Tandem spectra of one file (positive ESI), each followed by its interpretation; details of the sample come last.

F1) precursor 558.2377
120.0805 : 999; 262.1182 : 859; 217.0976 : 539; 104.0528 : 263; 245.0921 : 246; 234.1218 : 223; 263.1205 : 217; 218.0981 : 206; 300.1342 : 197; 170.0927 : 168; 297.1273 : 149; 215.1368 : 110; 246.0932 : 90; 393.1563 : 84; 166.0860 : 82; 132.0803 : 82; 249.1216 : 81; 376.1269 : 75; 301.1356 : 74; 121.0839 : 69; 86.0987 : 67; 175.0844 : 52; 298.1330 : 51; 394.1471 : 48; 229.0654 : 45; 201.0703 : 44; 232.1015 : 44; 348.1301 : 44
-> [M+H]+ of C27H35N5O6S; probably CSCCC(NC(=O)C(CC(N)=O)NC(=O)C(N)Cc1ccccc1)C(=O)NC(Cc1ccccc1)C(=O)O or a near isomer. Class: Polypeptides. Observed at 4.2 min.
Ranked candidates for C27H35N5O6S [M+H]+: CSCCC(NC(=O)C(CC(N)=O)NC(=O)C(N)Cc1ccccc1)C(=O)NC(Cc1ccccc1)C(=O)O: 74%; none of these: 26%
Fragment ions: 104.0528 C4H10NS+; 120.0805 C8H10N+; 132.0803 C9H10N+; 166.0860 C9H12NO2+; 170.0927 C7H12N3O2+; 201.0703 C16H9+; 217.0976 C12H13N2O2+; 229.0654 C17H9O+; 262.1182 C13H16N3O3+; 348.1301 C15H18N5O5+; 393.1563 C21H21N4O4+; 394.1471 C23H24NO3S+

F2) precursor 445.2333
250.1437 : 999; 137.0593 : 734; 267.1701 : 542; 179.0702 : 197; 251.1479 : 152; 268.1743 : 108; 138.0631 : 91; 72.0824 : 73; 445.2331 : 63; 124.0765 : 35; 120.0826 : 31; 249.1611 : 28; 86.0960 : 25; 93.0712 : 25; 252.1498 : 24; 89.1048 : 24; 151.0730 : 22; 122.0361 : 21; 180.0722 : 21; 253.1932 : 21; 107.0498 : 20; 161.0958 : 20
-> [M+H]+ of C24H32N2O6; best candidate, uncertain: JBIR-94, COc1cc(CCC(=O)NCCCCNC(=O)CCc2ccc(O)c(OC)c2)ccc1O. Class: Phenols. Observed at 4.2 min.
Ranked candidates for C24H32N2O6 [M+H]+: JBIR-94, COc1cc(CCC(=O)NCCCCNC(=O)CCc2ccc(O)c(OC)c2)ccc1O: 67%; none of these: 33%
Fragment ions: 137.0593 C8H9O2+; 179.0702 C10H11O3+; 250.1437 C14H20NO3+; 267.1701 C14H23N2O3+; 445.2331 C24H33N2O6+ precursor

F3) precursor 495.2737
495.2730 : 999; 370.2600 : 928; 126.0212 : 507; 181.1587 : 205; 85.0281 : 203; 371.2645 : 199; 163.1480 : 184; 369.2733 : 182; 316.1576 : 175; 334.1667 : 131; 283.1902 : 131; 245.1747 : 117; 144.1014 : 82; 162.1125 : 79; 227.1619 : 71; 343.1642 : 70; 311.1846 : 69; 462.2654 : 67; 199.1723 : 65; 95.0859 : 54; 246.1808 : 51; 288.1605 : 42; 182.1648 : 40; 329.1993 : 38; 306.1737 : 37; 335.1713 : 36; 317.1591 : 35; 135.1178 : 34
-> Likely formula C22H42N2O8S ([M+H]+, ion C22H43N2O8S+). Observed at 4.3 min.
Ranked candidates for C22H42N2O8S [M+H]+: C[N+](C)(C)CC(CC(=O)[O-])OC(=O)CCCCCCCCCCCC(=O)NCCS(=O)(=O)O (in silico): 21%; none of these: 79%
Fragment ions: 85.0281 C4H5O2+; 95.0859 C7H11+; 144.1014 C7H14NO2+; 162.1125 C7H16NO3+; 163.1480 C12H19+; 181.1587 C12H21O+; 245.1747 C13H25O4+; 283.1902 C16H27O4+; 311.1846 C17H27O5+; 316.1576 C15H26NO4S+; 370.2600 C20H36NO5+; 495.2730 C22H43N2O8S+ precursor

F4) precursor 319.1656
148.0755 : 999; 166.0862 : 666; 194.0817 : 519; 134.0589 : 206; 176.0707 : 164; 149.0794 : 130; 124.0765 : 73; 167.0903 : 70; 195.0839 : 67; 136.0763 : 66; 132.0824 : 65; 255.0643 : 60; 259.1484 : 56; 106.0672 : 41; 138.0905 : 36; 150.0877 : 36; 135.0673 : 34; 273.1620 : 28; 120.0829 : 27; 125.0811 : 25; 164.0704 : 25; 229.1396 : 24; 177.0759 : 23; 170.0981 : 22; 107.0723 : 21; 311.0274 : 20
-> Likely formula C17H22N2O4 ([M+H]+, ion C17H23N2O4+). Observed at 4.4 min.
Fragment ions: 124.0765 C7H10NO+; 136.0763 C8H10NO+; 148.0755 C9H10NO+; 166.0862 C9H12NO2+; 176.0707 C10H10NO2+; 194.0817 C10H12NO3+

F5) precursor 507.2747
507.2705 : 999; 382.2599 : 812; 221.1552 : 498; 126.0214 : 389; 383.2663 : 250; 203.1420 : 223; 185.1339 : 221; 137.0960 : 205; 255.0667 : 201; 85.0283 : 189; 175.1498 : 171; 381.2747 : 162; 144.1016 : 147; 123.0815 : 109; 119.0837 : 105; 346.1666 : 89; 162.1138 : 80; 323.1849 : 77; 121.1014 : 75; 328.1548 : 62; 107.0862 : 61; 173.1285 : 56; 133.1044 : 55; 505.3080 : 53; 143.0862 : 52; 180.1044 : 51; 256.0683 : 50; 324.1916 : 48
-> Small ions: 173.1285 C8H17N2O2+, 144.1016 C7H14NO2+, 143.0862 C11H11+, 137.0960 C9H13O+, 121.1014 C9H13+, 107.0862 C8H11+, 85.0283 C4H5O2+. Formula: undetermined. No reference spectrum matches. Observed at 4.4 min.

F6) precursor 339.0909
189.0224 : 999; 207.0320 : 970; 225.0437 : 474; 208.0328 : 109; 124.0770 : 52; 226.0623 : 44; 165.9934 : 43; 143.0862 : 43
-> Reads as siloxane background ion. Observed at 4.5 min.

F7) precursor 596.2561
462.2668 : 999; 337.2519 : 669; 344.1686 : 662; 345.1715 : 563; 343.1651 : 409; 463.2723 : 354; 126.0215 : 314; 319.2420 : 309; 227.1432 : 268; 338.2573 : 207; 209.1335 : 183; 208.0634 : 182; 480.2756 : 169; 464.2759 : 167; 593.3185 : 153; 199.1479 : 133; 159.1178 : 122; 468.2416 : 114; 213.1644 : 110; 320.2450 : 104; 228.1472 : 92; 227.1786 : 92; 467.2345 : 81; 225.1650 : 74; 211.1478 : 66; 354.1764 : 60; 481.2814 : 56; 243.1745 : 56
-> The ion is C26H46NO10S2+. Class: Steroids and steroid derivatives. Observed at 4.5 min.
Fragment ions: 126.0215 C2H8NO3S+; 159.1178 C12H15+; 199.1479 C15H19+; 208.0634 C7H14NO4S+; 209.1335 C16H17+; 211.1478 C16H19+; 213.1644 C16H21+; 227.1432 C16H19O+; 227.1786 C17H23+; 243.1745 C17H23O+; 319.2420 C24H31+; 337.2519 C24H33O+; 468.2416 C24H38NO6S+

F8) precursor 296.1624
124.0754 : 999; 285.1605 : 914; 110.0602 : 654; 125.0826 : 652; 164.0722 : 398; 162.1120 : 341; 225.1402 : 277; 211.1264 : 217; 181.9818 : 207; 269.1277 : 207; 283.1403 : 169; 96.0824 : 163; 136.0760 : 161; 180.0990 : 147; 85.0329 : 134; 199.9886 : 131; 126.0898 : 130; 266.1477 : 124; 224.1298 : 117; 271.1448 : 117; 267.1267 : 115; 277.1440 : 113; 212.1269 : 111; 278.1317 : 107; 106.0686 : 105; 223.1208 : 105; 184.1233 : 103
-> Small ions: 136.0760 C8H10NO+, 110.0602 C6H8NO+. Commonly read as 136.0760 (tyrosine immonium), though other structures fit. Formula: undetermined. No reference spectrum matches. Observed at 4.6 min.

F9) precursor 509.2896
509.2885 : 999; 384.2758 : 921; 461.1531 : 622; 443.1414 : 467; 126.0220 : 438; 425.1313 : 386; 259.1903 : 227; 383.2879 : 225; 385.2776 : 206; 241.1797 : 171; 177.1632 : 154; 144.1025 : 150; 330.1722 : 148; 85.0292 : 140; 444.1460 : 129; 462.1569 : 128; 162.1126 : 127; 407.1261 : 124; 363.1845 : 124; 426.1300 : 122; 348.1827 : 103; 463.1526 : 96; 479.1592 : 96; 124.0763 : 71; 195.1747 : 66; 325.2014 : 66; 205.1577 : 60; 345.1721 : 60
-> Likely formula C23H44N2O8S ([M+H]+, ion C23H45N2O8S+). This scan alone may not settle the call. Observed at 4.6 min.
Ranked candidates for C23H44N2O8S [M+H]+: C[N+](C)(C)CC(CC(=O)[O-])OC(=O)CCCCCCCCCCCCC(=O)NCCS(=O)(=O)O (in silico): 18%; none of these: 82%
Fragment ions: 85.0292 C4H5O2+; 124.0763 C7H10NO+; 126.0220 C2H8NO3S+; 144.1025 C7H14NO2+; 162.1126 C7H16NO3+; 177.1632 C13H21+; 195.1747 C13H23O+; 241.1797 C14H25O3+; 259.1903 C14H27O4+; 325.2014 C18H29O5+; 330.1722 C16H28NO4S+; 345.1721 C17H29O5S+; 348.1827 C16H30NO5S+; 363.1845 C17H31O6S+; 384.2758 C21H38NO5+; 509.2885 C23H45N2O8S+ precursor

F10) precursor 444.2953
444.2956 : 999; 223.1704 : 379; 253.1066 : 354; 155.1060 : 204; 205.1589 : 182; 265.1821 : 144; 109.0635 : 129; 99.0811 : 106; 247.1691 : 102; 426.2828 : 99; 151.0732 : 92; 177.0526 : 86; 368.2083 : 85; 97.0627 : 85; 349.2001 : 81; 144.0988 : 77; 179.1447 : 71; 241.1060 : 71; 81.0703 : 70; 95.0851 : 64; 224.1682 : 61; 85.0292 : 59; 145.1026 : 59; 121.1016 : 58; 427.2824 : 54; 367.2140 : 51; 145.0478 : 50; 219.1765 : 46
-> Best ion formula, uncertain: C23H42NO7+. This scan alone may not settle the call. Observed at 4.6 min.

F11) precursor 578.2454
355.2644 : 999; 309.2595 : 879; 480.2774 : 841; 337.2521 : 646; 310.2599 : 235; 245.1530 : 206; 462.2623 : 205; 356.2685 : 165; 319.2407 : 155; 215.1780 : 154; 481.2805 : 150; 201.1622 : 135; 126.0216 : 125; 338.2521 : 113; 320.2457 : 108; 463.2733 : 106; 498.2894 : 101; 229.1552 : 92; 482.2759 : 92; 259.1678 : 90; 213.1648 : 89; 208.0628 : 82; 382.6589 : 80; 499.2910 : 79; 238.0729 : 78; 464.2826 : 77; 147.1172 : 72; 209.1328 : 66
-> Likely formula C26H43NO9S2 ([M+H]+, ion C26H44NO9S2+). Observed at 4.6 min.
Ranked candidates for C26H43NO9S2 [M+H]+: CC(CCC(=O)NCCS(=O)(=O)O)C1CCC2C3CCC4CC(OS(=O)(=O)O)CCC4(C)C3CC(=O)C12C (in silico): 15%; none of these: 85%
Fragment ions: 126.0216 C2H8NO3S+; 147.1172 C11H15+; 209.1328 C16H17+; 213.1648 C16H21+; 238.0729 C12H16NS2+; 245.1530 C16H21O2+; 337.2521 C24H33O+; 338.2521 C20H36NOS+; 355.2644 C24H35O2+; 462.2623 C26H38O7+•; 463.2733 C23H43O7S+; 480.2774 C26H42NO5S+ (H2O4S lost); 482.2759 C25H40NO8+ (CH4OS2 lost); 498.2894 C26H44NO6S+ (SO3 lost); 499.2910 C26H43O9+ (HNS2 lost)

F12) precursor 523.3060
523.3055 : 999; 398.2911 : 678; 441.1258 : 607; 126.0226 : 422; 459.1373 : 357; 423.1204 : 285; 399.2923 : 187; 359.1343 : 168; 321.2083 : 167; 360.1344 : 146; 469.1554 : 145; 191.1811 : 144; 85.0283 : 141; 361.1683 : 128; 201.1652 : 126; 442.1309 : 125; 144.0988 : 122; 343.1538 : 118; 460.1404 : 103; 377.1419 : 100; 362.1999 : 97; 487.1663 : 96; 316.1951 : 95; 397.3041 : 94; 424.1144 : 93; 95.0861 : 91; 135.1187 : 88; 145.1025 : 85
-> Best ion formula, uncertain: C24H47N2O8S+. This scan alone may not settle the call. Observed at 4.7 min.

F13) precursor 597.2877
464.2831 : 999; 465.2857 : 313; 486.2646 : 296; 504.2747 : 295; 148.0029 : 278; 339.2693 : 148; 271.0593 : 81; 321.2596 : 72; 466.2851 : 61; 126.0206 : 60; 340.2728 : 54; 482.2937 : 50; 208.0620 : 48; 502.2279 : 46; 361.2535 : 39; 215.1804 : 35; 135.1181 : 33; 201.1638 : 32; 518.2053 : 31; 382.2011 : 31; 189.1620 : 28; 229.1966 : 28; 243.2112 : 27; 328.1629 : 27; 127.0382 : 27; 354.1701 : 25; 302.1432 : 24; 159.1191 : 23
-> The ion is C26H49N2O9S2+. Observed at 4.8 min.

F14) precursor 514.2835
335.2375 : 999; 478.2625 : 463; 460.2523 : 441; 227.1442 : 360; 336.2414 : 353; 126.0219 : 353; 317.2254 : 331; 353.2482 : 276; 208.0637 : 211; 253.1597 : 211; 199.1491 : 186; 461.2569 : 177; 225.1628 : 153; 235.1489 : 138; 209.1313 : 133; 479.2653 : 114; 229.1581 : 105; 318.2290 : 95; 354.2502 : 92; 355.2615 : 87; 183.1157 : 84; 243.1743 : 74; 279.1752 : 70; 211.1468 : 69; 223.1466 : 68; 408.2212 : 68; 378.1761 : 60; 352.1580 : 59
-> [M+H]+ of C26H43NO7S; best candidate, uncertain: 7-oxo-taurodeoxycholate, CC(CCC(=O)NCCS(=O)(=O)O)C1CCC2C3C(=O)CC4CC(O)CCC4(C)C3CC(O)C12C. Class: Steroids and steroid derivatives. Observed at 4.8 min.
Ranked candidates for C26H43NO7S [M+H]+: 7-oxo-taurodeoxycholate, CC(CCC(=O)NCCS(=O)(=O)O)C1CCC2C3C(=O)CC4CC(O)CCC4(C)C3CC(O)C12C: 52%; none of these: 48%
Fragment ions: 126.0219 C2H8NO3S+; 199.1491 C15H19+; 208.0637 C7H14NO4S+; 229.1581 C16H21O+; 235.1489 C18H19+; 243.1743 C17H23O+; 253.1597 C18H21O+; 279.1752 C20H23O+; 317.2254 C24H29+; 335.2375 C24H31O+; 352.1580 C18H26NO4S+; 353.2482 C24H33O2+; 408.2212 C22H34NO4S+; 460.2523 C26H38NO4S+ (3 H2O lost); 478.2625 C26H40NO5S+ (2 H2O lost)

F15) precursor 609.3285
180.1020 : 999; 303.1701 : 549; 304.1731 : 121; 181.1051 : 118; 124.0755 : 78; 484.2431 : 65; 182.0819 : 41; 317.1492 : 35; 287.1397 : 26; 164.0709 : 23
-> Likely formula C33H44N4O7 ([M+H]+, ion C33H45N4O7+). Class: Tetrapyrroles and derivatives. Observed at 4.9 min.
Ranked candidates for C33H44N4O7 [M+H]+: CCC1=C(C)C(Cc2[nH]c(Cc3[nH]c(CC4NC(=O)C(C)=C4CCO)c(C)c3CCC(=O)O)c(CCC(=O)O)c2C)NC1=O: 30%; CC=C1C(=O)NC(Cc2[nH]c(Cc3[nH]c(=CC4NC(=O)C(C)C4CC)c(=CO)c3CCC(=O)O)c(CCC(=O)O)c2C)C1C: 4%; CCC1C(=O)NC(Cc2[nH]c(Cc3[nH]c(C=C4NC(=O)C(C)C4CC)c(C)c3CCC(=O)O)c(CCC(=O)O)c2C)C1=CO: 4%; none of these: 62%
Fragment ions: 124.0755 C7H10NO+; 180.1020 C10H14NO2+; 182.0819 C9H12NO3+; 303.1701 C17H23N2O3+; 484.2431 C26H34N3O6+

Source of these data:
Source: Acinonyx jubatus
MS platform: maXis
Preparation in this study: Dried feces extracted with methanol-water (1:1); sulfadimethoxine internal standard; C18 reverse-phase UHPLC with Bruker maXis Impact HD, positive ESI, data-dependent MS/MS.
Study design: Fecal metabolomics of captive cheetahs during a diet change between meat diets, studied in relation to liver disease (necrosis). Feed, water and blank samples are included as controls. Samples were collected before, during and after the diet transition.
Treatment: diet change to new meat diet
Material: feces
Time: DAY 4
Health: healthy
Method: C18 positive ESI maXis
Data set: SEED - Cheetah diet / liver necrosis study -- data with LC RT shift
